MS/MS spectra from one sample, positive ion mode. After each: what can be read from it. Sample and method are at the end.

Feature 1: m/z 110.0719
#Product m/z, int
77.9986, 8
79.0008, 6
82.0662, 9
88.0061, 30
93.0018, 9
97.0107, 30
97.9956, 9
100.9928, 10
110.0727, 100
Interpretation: Composition C5H8N3+; not identified further. A better scan would help confirm this. tR 9.0 min.

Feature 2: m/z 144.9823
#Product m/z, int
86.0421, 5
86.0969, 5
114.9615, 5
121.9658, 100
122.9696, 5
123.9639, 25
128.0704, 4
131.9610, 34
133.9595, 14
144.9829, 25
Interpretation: Likely inorganic or metal-containing ion. tR 9.2 min.

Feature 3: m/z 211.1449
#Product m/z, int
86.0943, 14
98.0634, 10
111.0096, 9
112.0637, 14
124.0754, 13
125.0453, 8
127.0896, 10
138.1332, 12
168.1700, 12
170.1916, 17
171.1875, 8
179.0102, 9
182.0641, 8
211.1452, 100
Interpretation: C11H19N2O2+; most likely C11H18N2O2 as [M+H]+. No structure assigned. tR 9.1 min.

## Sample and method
Source given for the study: Homo sapiens
Instrument: maXis
This injection: extract: SPE, 100% methanol elution; material: culture supernatant; strain: Neisseria flavescens SK114; setting: aerobic; method: C18 reverse phase, positive ESI, maXis Impact HD; medium: brain heart infusion broth
Dataset: HMP cultures full set
Accession: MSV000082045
